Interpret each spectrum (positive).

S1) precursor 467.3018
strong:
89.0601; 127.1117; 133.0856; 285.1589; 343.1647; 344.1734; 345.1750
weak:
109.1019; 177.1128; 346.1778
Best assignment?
Low-mass fragments fit 127.1117 C8H15O+, 109.1019 C8H13+, 89.0601 C4H9O2+. RT 230 s.

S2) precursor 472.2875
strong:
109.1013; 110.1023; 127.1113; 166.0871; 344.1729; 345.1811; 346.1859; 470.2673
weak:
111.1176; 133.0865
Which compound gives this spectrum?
Low-mass fragments fit 133.0865 C6H13O3+, 109.1013 C8H13+. RT 234 s.

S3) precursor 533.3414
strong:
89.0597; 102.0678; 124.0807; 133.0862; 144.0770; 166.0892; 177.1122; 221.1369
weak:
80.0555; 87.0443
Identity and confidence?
Low-mass fragments fit 144.0770 C5H10N3O2+, 133.0862 C6H13O3+, 89.0597 C4H9O2+, 87.0443 C4H7O2+. RT 237 s.

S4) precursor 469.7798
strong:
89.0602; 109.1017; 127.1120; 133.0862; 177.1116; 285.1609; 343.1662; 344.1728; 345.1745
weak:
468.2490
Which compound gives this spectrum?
Low-mass fragments fit 133.0862 C6H13O3+, 127.1120 C8H15O+, 109.1017 C8H13+, 89.0602 C4H9O2+. RT 230 s.

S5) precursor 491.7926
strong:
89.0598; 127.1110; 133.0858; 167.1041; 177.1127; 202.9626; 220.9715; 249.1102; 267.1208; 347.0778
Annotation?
Low-mass fragments fit 133.0858 C6H13O3+, 89.0598 C4H9O2+. RT 233 s.

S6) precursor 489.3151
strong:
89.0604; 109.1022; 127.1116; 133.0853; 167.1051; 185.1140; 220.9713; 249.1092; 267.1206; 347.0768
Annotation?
Low-mass fragments fit 127.1116 C8H15O+. RT 234 s.

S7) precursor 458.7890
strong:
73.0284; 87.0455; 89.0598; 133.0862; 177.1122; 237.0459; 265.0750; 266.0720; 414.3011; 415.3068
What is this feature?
Low-mass fragments fit 133.0862 C6H13O3+, 89.0598 C4H9O2+, 73.0284 C3H5O2+. RT 230 s.

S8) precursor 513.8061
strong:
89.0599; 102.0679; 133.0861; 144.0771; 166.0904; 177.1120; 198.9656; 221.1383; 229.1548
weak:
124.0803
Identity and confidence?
Low-mass fragments fit 144.0771 C5H10N3O2+, 133.0861 C6H13O3+, 89.0599 C4H9O2+. RT 235 s.

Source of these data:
Sample origin: Homo sapiens
Mass spectrometer: maXis
Study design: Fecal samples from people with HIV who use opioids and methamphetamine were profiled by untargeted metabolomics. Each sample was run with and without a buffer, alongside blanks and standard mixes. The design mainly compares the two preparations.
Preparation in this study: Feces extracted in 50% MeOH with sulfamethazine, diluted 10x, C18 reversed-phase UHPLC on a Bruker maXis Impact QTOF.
Sample: extract: 50% methanol; treatment: with buffer; material: feces; method: C18 RP-UHPLC, Bruker maXis Impact; clinical group: HIV infection with opioid and methamphetamine addiction
Dataset: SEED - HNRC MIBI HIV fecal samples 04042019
